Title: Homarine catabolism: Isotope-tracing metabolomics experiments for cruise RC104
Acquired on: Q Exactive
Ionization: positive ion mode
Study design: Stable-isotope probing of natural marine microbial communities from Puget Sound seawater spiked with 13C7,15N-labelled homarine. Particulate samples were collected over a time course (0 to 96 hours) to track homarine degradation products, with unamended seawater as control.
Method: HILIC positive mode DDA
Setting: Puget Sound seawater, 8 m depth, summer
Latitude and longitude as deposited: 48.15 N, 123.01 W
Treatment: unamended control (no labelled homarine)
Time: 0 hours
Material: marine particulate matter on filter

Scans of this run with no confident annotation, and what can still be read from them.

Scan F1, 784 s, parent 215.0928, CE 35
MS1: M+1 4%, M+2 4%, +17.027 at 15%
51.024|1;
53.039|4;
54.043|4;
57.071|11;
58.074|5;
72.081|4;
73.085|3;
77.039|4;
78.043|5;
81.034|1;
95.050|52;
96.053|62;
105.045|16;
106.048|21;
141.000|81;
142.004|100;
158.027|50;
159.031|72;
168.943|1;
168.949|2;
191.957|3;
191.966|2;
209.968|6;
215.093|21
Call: Losses from the precursor: C4H8 to 159.031. Low-mass fragments fit 105.045 C6H5N2+, 95.050 C6H7O+.

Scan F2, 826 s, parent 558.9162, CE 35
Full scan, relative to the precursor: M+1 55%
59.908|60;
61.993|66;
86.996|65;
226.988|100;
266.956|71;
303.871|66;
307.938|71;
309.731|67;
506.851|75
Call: Reads as inorganic or metal-containing ion. (p = 0.65)

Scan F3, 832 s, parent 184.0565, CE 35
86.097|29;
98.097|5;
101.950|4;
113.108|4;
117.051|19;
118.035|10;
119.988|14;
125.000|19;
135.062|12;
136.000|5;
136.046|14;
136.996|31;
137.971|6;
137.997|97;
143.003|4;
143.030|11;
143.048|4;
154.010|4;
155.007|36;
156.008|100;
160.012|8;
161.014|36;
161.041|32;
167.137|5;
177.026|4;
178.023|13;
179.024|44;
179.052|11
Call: Unassigned. The spectrum may be mixed.

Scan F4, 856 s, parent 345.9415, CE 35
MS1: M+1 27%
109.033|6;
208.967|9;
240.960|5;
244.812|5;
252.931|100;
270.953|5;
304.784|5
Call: Reads as inorganic or metal-containing ion. (p = 0.80)

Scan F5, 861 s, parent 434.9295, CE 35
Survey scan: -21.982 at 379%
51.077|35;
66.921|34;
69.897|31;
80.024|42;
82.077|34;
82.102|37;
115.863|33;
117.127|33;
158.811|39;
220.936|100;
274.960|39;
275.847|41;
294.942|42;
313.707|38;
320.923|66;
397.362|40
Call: Reads as inorganic or metal-containing ion. (p = 0.65)

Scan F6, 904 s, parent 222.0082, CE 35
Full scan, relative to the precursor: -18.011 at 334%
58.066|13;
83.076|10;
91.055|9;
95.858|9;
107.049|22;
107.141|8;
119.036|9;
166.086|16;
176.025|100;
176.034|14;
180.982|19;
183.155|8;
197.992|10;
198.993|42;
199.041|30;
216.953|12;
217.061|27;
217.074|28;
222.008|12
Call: Low-mass fragments fit 119.036 C5H3N4+.

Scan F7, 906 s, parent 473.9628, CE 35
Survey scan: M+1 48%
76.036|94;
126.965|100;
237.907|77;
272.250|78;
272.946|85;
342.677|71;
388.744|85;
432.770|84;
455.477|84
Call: Reads as inorganic or metal-containing ion. (p = 0.65)

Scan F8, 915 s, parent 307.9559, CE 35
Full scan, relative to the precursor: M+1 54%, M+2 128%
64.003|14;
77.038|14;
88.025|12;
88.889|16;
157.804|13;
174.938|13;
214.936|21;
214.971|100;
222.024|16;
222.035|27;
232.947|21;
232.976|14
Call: Reads as inorganic or metal-containing ion. (p = 0.65)
